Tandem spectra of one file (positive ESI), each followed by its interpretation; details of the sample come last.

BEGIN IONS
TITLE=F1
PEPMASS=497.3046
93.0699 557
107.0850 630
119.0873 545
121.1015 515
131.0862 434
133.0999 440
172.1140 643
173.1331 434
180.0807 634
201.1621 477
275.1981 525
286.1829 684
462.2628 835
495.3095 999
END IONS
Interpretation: Fragments with one fitting formula: 173.1331 C13H17+, 131.0862 C10H11+, 121.1015 C9H13+, 93.0699 C7H9+. No formula scored well. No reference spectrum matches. Observed at 5.3 min.

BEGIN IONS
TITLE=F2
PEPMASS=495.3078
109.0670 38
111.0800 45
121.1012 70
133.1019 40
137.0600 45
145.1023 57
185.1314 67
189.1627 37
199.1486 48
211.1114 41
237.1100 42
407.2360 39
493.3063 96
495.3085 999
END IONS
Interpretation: Ion C29H44NaO5+, likely [M+Na]+ of C29H44O5; structure open. This ion alone may not settle the call. Confidence 0.78. Observed at 5.5 min.

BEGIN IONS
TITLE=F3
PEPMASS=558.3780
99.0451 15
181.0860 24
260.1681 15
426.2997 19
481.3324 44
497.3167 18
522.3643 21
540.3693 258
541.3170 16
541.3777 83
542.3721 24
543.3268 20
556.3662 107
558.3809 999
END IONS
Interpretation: Neutral losses: H2O to 540.3693. Fragments: 540.3693 C31H51NNaO5+, 181.0860 C10H13O3+. Tentative composition C31H53NNaO6+. Confidence 0.85. Observed at 5.6 min.

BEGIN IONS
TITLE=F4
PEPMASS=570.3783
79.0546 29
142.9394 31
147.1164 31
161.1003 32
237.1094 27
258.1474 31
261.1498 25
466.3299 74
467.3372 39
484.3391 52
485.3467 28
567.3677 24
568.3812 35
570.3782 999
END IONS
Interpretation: Fragments with one fitting formula: 79.0546 C6H7+. No formula scored well. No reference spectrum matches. Observed at 5.6 min.

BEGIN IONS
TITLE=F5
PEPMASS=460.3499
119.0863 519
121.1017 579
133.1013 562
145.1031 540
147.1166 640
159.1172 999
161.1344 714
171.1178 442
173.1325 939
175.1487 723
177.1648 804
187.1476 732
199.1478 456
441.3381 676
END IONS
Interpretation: Tentative composition C29H47O4+. The selected precursor is its M+1 isotope peak. Confidence 0.70. Observed at 5.7 min.

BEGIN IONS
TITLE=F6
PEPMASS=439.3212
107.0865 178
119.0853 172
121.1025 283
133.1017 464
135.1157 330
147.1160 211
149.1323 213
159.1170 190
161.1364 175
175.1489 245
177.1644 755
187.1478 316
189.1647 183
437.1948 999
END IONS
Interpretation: The ion is C29H43O3+. Confidence 0.95. Observed at 5.9 min.

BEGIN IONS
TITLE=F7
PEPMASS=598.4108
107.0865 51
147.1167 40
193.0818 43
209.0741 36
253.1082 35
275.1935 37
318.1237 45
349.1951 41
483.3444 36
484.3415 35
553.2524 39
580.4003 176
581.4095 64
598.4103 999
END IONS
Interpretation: Neutral losses: H2O to 580.4003. Tentative composition C36H56NO6+. A better scan would help confirm this. Observed at 6.0 min.

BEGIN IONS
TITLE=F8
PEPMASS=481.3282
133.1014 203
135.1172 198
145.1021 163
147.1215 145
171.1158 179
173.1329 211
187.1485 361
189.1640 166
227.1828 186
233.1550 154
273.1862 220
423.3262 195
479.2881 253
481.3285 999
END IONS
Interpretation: Tentative composition C29H46NaO4+. This ion alone may not settle the call. Confidence 0.63. Observed at 6.0 min.

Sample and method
Sample origin: Ceratotherium simum simum
Mass spectrometer: maXis
Preparation in this study: Fecal samples extracted with methanol; C18 reversed-phase UHPLC on Bruker maXis QTOF, positive mode LC-MS/MS.
Material: feces
Method: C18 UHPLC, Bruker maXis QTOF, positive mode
Extract: methanol
Data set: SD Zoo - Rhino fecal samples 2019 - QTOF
